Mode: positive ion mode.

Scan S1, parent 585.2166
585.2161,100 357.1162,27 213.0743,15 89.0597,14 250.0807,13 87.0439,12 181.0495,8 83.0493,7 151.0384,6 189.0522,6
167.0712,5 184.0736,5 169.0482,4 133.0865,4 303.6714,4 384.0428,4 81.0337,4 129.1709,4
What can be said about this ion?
Low-mass fragments fit 133.0865 C6H13O3+, 89.0597 C4H9O2+, 87.0439 C4H7O2+, 83.0493 C5H7O+, 81.0337 C5H5O+. Often a marker: 133.0865 (polyethylene glycol unit), 89.0597 (polyethylene glycol unit); isomers are possible. Observed at 3.1 min.

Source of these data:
Instrument: Q Exactive
This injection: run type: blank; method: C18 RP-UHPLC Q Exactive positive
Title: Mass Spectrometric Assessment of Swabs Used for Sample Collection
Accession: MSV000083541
